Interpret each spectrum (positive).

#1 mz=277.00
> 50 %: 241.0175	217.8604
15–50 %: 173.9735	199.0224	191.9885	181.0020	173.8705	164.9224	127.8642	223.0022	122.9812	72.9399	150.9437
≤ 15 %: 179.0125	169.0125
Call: Likely inorganic or metal-containing ion. This scan alone may not settle the call. Confidence 0.78. Observed at 346 s.

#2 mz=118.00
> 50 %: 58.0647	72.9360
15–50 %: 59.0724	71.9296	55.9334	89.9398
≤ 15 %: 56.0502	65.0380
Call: Likely inorganic or metal-containing ion. Confidence 0.80. Observed at 349 s.

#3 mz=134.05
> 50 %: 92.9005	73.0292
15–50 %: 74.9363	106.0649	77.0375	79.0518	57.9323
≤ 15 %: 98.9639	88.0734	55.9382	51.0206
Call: Likely inorganic or metal-containing ion. Confidence 0.80. Observed at 348 s.

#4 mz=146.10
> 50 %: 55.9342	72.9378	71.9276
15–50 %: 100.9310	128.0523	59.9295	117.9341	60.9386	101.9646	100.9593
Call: Likely inorganic or metal-containing ion. Confidence 0.80. Observed at 346 s.

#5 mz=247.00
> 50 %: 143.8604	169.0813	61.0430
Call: Likely inorganic or metal-containing ion. This scan alone may not settle the call. Confidence 0.78. Observed at 347 s.

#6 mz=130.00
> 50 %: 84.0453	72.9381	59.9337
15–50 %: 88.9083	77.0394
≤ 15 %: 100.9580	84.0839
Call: Likely inorganic or metal-containing ion. This scan alone may not settle the call. Confidence 0.78. Observed at 349 s.

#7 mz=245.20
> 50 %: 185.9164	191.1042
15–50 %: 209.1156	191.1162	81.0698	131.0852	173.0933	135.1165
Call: Likely inorganic or metal-containing ion. This scan alone may not settle the call. Confidence 0.78. Observed at 347 s.

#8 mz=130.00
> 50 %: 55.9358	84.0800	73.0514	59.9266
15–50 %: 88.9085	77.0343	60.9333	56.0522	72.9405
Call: Likely inorganic or metal-containing ion. This scan alone may not settle the call. Confidence 0.78. Observed at 346 s.

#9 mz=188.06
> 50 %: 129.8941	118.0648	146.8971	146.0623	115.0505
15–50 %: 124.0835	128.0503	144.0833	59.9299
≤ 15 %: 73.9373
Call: Likely inorganic or metal-containing ion. This scan alone may not settle the call. Confidence 0.78. Observed at 347 s.

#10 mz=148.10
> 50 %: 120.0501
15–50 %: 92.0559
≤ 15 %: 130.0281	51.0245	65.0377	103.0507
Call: Likely inorganic or metal-containing ion. This scan alone may not settle the call. Confidence 0.78. Observed at 345 s.

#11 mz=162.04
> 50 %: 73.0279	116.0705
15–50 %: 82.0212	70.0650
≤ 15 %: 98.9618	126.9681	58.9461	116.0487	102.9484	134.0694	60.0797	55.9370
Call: No formula scored well. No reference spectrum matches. Observed at 347 s.

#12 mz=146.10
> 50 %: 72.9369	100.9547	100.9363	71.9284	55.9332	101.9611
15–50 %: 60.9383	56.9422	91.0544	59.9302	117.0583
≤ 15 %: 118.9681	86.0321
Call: Likely inorganic or metal-containing ion. Confidence 0.80. Observed at 348 s.

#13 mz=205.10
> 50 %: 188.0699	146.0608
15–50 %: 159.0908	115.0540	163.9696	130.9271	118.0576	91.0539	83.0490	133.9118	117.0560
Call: By mass alone: 115.0540 C9H7+, 91.0539 C7H7+, 83.0490 C5H7O+. No formula scored well. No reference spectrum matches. Observed at 349 s.

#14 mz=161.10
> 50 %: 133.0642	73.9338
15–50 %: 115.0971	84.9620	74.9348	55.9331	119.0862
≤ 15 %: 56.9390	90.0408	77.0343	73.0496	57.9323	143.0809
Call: Likely inorganic or metal-containing ion. This scan alone may not settle the call. Confidence 0.78. Observed at 346 s.

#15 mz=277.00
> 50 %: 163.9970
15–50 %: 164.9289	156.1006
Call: Likely inorganic or metal-containing ion. This scan alone may not settle the call. Confidence 0.78. Observed at 349 s.

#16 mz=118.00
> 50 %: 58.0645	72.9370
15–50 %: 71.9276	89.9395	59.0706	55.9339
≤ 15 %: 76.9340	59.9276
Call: Likely inorganic or metal-containing ion. Confidence 0.80. Observed at 346 s.

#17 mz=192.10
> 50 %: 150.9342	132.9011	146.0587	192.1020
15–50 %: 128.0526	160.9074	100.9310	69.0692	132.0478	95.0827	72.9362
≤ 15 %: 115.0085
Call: Likely inorganic or metal-containing ion. This scan alone may not settle the call. Confidence 0.78. Observed at 345 s.

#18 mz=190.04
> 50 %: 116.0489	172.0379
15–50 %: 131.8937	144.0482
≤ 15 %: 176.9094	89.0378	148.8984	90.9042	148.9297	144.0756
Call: Likely inorganic or metal-containing ion. This scan alone may not settle the call. Confidence 0.78. Observed at 348 s.

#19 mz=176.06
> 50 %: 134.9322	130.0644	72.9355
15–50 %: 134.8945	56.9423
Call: Likely inorganic or metal-containing ion. This scan alone may not settle the call. Confidence 0.78. Observed at 347 s.

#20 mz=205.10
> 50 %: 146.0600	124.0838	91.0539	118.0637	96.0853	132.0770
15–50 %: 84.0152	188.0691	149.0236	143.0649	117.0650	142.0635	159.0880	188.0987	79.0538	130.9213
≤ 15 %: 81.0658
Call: Likely inorganic or metal-containing ion. This scan alone may not settle the call. Confidence 0.78. Observed at 346 s.

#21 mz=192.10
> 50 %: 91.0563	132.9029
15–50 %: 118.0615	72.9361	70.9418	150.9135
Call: Likely inorganic or metal-containing ion. This scan alone may not settle the call. Confidence 0.78. Observed at 348 s.

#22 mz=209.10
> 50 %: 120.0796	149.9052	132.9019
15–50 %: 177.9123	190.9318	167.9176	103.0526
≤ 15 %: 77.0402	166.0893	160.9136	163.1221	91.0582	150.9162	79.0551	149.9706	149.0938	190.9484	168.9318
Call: Likely inorganic or metal-containing ion. This scan alone may not settle the call. Confidence 0.78. Observed at 347 s.

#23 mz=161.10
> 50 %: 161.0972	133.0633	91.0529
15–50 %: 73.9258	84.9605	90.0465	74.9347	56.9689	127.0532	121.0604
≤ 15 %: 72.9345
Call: Likely inorganic or metal-containing ion. This scan alone may not settle the call. Confidence 0.78. Observed at 348 s.

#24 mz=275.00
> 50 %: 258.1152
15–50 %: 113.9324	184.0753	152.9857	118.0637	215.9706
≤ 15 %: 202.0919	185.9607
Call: Likely inorganic or metal-containing ion. This scan alone may not settle the call. Confidence 0.78. Observed at 347 s.

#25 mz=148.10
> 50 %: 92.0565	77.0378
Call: Likely inorganic or metal-containing ion. This scan alone may not settle the call. Confidence 0.73. Observed at 348 s.

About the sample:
Organism or sample type: Mus musculus
Acquired on: ABI Sciex 5600 TripleTOF
Study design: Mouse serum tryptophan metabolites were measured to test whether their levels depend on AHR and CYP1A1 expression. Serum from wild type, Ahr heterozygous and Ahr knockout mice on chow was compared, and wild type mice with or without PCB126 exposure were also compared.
Material: serum
Treatment: none (chow diet)
Genotype: Ahr knockout (Ahr-/-)
Sample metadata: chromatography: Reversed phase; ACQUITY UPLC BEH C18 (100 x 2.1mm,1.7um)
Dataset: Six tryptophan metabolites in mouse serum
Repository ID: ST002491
